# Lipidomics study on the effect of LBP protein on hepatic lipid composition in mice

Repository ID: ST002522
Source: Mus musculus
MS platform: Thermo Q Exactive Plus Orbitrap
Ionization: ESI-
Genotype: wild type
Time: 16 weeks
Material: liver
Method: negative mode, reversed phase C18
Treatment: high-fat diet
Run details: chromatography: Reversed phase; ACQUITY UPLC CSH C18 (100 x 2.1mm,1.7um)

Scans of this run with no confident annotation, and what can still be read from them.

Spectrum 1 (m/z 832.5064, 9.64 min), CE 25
152.994 | 7; 186.133 | 2; 259.240 | 8 "C19H31-"
281.247 | 38 "C18H33O2-"; 283.263 | 8 "C18H35O2-"; 303.231 | 100 "C20H31O2-"
307.252 | 2; 419.255 | 6 "C28H35O3-"; 456.932 | 2
478.290 | 10; 546.278 | 7; 745.478 | 4
764.519 | 38 "C43H75NO8P-"; 832.506 | 20 "precursor"
Assignment: A weak lead: PE 38:5, C43H76NO8P, [M-H+HCOONa]-. This ion alone may not settle the call. Estimated probability 0.66.

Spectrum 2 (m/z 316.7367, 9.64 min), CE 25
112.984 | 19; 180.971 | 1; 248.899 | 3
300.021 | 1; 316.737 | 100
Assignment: Reads as inorganic or metal-containing ion. Estimated probability 0.80.

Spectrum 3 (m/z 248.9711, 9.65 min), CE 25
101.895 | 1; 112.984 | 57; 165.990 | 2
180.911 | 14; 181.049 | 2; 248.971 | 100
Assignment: Reads as inorganic or metal-containing ion. Estimated probability 0.65.

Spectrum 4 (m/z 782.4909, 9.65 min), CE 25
150.117 | 2; 175.216 | 2; 196.037 | 2
225.042 | 2; 230.898 | 2; 255.231 | 34 "C16H31O2-"
279.231 | 100 "C18H31O2-"; 303.233 | 3; 304.234 | 3
365.924 | 2; 452.275 | 5 "C21H43NO7P-"; 495.336 | 2
506.522 | 2; 714.502 | 47
Assignment: Likely the lipid PE 34:2 (C39H74NO8P, [M-H+HCOONa]-). This ion alone may not settle the call. Estimated probability 0.70.

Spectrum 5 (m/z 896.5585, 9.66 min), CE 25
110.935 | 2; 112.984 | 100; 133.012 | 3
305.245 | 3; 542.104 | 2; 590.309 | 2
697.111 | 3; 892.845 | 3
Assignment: Ion formula probably C48H83NO12P-. This ion alone may not settle the call. Much of the strong signal is not assigned to this ion.

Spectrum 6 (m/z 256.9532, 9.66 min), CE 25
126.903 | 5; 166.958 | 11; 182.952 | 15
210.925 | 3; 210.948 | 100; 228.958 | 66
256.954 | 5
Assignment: Reads as inorganic or metal-containing ion. Estimated probability 0.80.

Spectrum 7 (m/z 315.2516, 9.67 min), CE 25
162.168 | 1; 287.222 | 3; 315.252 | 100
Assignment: Composition C18H35O4-; not identified further. This scan alone may not settle the call.

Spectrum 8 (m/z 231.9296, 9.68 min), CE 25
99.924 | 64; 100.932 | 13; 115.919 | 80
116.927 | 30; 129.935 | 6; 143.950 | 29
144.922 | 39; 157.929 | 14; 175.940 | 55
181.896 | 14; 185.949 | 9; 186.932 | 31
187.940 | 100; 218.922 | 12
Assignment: Reads as inorganic or metal-containing ion. Estimated probability 0.80.

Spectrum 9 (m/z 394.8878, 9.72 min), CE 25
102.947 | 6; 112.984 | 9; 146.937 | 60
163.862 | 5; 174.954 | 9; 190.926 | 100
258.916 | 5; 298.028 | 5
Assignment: Reads as inorganic or metal-containing ion. Estimated probability 0.80.

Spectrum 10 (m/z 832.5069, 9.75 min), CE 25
140.010 | 6; 152.994 | 13; 257.225 | 12 "C19H29-"
281.245 | 17; 283.262 | 61 "C18H35O2-"; 301.215 | 100 "C20H29O2-"
303.231 | 55 "C20H31O2-"; 329.248 | 8; 419.253 | 10
480.305 | 10; 546.278 | 18 "C24H46NNaO9P-"; 745.477 | 8 "C43H70O8P-"
764.518 | 72 "C43H75NO8P-"; 832.504 | 42 "precursor"
Assignment: Likely the lipid PE 38:5 (C43H76NO8P, [M-H+HCOONa]-). This ion alone may not settle the call. Estimated probability 0.89.

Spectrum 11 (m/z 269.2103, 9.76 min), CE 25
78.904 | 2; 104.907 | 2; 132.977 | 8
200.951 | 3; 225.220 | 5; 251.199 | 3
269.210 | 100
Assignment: Composition C16H29O3-; not identified further. This scan alone may not settle the call.

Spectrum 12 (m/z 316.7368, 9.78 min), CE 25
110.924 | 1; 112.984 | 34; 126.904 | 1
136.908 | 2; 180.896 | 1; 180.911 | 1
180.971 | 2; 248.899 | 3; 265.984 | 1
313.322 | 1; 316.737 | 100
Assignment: Reads as inorganic or metal-containing ion. Estimated probability 0.80. The spectrum may be mixed.

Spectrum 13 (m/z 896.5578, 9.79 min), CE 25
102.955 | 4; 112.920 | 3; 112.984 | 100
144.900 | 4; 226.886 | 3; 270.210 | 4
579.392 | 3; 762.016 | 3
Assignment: Ion formula probably C48H83NO12P-. This ion alone may not settle the call. Much of the strong signal is not assigned to this ion.

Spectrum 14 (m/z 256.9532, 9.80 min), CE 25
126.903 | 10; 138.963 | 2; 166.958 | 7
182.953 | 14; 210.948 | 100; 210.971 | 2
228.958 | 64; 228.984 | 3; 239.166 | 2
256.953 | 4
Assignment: Reads as inorganic or metal-containing ion. Estimated probability 0.80.

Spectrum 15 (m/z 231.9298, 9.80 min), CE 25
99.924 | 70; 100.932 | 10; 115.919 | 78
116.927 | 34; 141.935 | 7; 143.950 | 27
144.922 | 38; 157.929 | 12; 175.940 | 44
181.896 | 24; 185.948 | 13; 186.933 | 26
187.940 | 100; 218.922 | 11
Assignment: Reads as inorganic or metal-containing ion. Estimated probability 0.80.

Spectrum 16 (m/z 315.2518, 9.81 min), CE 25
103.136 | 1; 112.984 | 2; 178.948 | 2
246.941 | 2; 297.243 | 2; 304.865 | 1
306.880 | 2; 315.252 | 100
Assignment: Composition C18H35O4-; not identified further. This scan alone may not settle the call.

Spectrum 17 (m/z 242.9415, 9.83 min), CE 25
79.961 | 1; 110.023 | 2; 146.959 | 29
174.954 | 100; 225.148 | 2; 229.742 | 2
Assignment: Reads as inorganic or metal-containing ion. This scan alone may not settle the call. Estimated probability 0.78.

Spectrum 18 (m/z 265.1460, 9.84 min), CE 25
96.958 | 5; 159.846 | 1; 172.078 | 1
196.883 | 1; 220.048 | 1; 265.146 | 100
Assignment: Reads as inorganic or metal-containing ion. This scan alone may not settle the call. Estimated probability 0.78.

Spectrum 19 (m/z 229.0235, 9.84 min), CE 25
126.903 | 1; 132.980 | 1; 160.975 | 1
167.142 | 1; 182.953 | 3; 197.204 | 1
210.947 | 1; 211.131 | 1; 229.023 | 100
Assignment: Reads as inorganic or metal-containing ion. Estimated probability 0.80.

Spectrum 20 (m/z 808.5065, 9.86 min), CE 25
255.231 | 35 "C16H31O2-"; 279.230 | 21 "C18H31O2-"; 281.247 | 7 "C18H33O2-"
305.246 | 100 "C20H33O2-"; 338.310 | 4; 452.277 | 6
627.001 | 3; 740.518 | 50 "C41H75NO8P-"; 808.509 | 5 "precursor"
Assignment: Ion formula probably C42H76NNaO10P-. This ion alone may not settle the call. Estimated probability 0.69.

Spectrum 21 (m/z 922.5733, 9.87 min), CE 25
88.986 | 13; 89.023 | 15 "C3H5O3-"; 108.085 | 5
112.984 | 100 "C2H2NaO4-"; 144.879 | 5; 226.974 | 5
228.035 | 5 "C5H10NO9-"; 447.867 | 5; 546.821 | 5
755.946 | 6; 794.571 | 5; 818.555 | 7
823.970 | 5
Assignment: Ion formula probably C48H86NNaO12P-. This ion alone may not settle the call. Estimated probability 0.58.

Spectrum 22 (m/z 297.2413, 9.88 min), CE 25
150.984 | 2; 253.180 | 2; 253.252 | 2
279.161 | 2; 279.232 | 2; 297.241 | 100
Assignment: Ion formula probably C18H33O3-.

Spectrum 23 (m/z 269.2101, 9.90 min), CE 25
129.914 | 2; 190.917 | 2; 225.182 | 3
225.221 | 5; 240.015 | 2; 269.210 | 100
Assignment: Ion formula probably C16H29O3-.

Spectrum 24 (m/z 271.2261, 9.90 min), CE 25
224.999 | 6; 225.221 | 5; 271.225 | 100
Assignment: Composition C16H31O3-; not identified further. This scan alone may not settle the call.

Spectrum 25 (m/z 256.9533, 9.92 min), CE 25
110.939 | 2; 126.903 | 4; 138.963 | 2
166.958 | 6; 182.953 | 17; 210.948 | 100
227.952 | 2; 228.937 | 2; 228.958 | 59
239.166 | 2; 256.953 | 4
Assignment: Reads as inorganic or metal-containing ion. Estimated probability 0.80.

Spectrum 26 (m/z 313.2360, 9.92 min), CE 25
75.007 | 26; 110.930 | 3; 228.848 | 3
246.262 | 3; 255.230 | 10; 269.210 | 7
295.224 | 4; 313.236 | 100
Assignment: C18H33O4-; most likely C18H34O4 as [M-H]-. No structure assigned.

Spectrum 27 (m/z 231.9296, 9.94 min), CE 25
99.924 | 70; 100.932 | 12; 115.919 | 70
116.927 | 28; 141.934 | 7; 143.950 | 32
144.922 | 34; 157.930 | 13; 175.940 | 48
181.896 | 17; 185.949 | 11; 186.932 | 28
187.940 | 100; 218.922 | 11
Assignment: Reads as inorganic or metal-containing ion. Estimated probability 0.80.

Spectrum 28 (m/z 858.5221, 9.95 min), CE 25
112.984 | 6; 140.010 | 4; 259.241 | 6 "C19H31-"
281.247 | 28 "C18H33O2-"; 285.257 | 9 "C21H33-"; 303.231 | 100 "C20H31O2-"
329.246 | 58 "C22H33O2-"; 418.268 | 4; 436.279 | 14
478.290 | 7; 526.175 | 3; 722.508 | 71 "C41H73NO7P-"
790.530 | 33; 858.523 | 4 "precursor"
Assignment: Likely the lipid PE 40:6 (C45H78NO8P, [M-H+HCOONa]-). This ion alone may not settle the call. Estimated probability 0.75.

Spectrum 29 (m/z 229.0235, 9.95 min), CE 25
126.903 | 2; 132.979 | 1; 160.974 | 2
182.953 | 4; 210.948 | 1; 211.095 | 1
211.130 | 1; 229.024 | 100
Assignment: Reads as inorganic or metal-containing ion. Estimated probability 0.80.
